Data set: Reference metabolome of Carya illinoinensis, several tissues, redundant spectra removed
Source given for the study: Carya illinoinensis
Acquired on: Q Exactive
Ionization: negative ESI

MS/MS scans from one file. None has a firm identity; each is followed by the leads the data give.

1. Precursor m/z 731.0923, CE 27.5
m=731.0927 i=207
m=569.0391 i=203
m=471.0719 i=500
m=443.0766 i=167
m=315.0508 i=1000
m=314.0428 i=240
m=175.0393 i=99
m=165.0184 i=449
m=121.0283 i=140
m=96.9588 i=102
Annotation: Likely formula C32H28O18S ([M-H]-, ion C32H27O18S-).
Peak assignments: m/z 731.0927 C32H27O18S- (precursor) | m/z 569.0391 C26H17O13S- loss of C6H10O5 | m/z 471.0719 C26H15O9- | m/z 443.0766 C25H15O8- | m/z 315.0508 C16H11O7- | m/z 314.0428 C16H10O7-• | m/z 175.0393 C10H7O3-

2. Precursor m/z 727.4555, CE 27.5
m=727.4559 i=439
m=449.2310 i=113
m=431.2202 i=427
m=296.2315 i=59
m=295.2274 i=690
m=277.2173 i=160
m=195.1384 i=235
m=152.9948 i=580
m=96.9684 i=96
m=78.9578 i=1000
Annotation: Composition C39H68O10P-; not identified further. Class: Glycerophospholipids.
Peak assignments: m/z 727.4559 C39H68O10P- (precursor) | m/z 449.2310 C21H38O8P- | m/z 431.2202 C21H36O7P- | m/z 295.2274 C18H31O3- | m/z 277.2173 C18H29O2- | m/z 195.1384 C12H19O2-

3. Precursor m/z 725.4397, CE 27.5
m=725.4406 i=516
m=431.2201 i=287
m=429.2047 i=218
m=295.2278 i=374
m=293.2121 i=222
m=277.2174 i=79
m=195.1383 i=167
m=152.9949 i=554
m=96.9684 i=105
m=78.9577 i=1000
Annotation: Composition C39H66O10P-; not identified further.

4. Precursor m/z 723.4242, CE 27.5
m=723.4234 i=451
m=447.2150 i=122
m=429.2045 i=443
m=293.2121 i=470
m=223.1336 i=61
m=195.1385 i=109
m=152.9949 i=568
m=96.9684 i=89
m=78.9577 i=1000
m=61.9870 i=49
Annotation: Composition C39H64O10P-; not identified further.

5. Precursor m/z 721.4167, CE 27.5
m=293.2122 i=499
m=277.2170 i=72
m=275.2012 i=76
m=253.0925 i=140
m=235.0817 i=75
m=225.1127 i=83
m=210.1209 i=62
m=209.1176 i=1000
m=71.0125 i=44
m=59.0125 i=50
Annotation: Best ion formula, uncertain: C39H61O12-.
Peak assignments: m/z 293.2122 C18H29O3- | m/z 277.2170 C18H29O2- | m/z 275.2012 C18H27O2- | m/z 253.0925 C9H17O8- | m/z 235.0817 C9H15O7- | m/z 225.1127 C12H17O4- | m/z 209.1176 C12H17O3-

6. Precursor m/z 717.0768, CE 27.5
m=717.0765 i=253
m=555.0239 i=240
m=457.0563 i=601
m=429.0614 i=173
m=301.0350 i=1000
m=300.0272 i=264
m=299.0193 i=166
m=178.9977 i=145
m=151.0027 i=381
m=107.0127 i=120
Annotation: Likely formula C31H26O18S ([M-H]-, ion C31H25O18S-).
Peak assignments: m/z 717.0765 C31H25O18S- (precursor) | m/z 555.0239 C25H15O13S- loss of C6H10O5 | m/z 457.0563 C25H13O9- | m/z 429.0614 C24H13O8- | m/z 301.0350 C15H9O7- | m/z 300.0272 C15H8O7-•

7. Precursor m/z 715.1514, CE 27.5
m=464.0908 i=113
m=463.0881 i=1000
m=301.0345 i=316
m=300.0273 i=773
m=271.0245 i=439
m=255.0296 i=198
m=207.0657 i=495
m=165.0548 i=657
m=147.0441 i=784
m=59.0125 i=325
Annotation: Likely formula C33H32O18 ([M-H]-, ion C33H31O18-). Class: Flavonoids.
Peak assignments: m/z 463.0881 C21H19O12- | m/z 300.0273 C15H8O7-• | m/z 207.0657 C11H11O4-

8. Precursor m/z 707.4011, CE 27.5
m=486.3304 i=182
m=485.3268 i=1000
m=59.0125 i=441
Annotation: Likely formula C36H56O10 ([M+CH3COO]-, ion C38H59O12-). Class: Prenol lipids.
Peak assignments: m/z 485.3268 C30H45O5-

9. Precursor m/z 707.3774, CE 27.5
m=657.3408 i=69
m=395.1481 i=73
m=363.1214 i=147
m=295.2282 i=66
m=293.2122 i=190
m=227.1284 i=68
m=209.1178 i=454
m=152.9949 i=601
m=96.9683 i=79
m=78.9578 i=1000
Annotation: Likely formula C34H61O13P ([M-H]-, ion C34H60O13P-).

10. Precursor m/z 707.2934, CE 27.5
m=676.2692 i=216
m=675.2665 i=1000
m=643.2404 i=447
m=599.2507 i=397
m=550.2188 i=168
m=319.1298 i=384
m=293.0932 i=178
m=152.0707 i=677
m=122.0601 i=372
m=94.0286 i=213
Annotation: Likely formula C36H44N4O11 ([M-H]-, ion C36H43N4O11-).
Peak assignments: m/z 675.2665 C35H39N4O10- loss of CH4O | m/z 643.2404 C34H35N4O9- loss of C2H8O2 | m/z 550.2188 C29H32N3O8- loss of C7H11NO3 | m/z 319.1298 C16H19N2O5- | m/z 293.0932 C17H13N2O3- | m/z 152.0707 C6H8N4O-• | m/z 122.0601 C5H6N4-•

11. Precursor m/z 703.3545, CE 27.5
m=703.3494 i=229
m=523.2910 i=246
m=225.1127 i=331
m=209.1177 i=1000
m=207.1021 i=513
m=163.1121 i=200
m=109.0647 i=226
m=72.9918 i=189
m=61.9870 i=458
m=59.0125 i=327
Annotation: Best ion formula, uncertain: C34H55O15-.
Peak assignments: m/z 703.3494 C34H55O15- (precursor) | m/z 523.2910 C28H43O9- loss of C6H12O6 | m/z 225.1127 C12H17O4- | m/z 209.1177 C12H17O3- | m/z 207.1021 C12H15O3- | m/z 163.1121 C11H15O-

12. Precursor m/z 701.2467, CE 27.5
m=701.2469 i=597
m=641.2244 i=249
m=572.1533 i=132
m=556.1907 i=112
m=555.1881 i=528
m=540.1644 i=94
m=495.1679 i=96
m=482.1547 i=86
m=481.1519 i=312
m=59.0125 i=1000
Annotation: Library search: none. Candidate ion formulas, none certain: C33H38FN4O12- 0.87. If right, neutral C33H39FN4O12, [M-H]-.

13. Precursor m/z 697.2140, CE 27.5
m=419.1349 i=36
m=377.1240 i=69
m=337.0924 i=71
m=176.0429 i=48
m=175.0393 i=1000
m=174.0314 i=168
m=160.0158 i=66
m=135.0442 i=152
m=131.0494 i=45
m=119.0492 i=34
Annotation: Best ion formula, uncertain: C35H37O15-.
Peak assignments: m/z 377.1240 C19H21O8- | m/z 337.0924 C16H17O8- | m/z 175.0393 C10H7O3-

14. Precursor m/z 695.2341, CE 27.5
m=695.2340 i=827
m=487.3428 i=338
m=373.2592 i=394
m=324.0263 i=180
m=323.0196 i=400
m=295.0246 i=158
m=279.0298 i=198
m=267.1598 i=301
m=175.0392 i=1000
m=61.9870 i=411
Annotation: Best ion formula, uncertain: C36H39O14-.

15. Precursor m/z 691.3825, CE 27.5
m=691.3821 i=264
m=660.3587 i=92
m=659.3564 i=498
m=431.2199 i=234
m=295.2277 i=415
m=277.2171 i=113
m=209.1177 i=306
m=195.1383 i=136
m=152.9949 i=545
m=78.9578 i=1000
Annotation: Composition C34H60O12P-; not identified further. Class: Glycerophospholipids.
Peak assignments: m/z 691.3821 C34H60O12P- (precursor) | m/z 659.3564 C33H56O11P- loss of CH4O | m/z 431.2199 C21H36O7P- | m/z 295.2277 C18H31O3- | m/z 277.2171 C18H29O2- | m/z 209.1177 C12H17O3- | m/z 195.1383 C12H19O2-
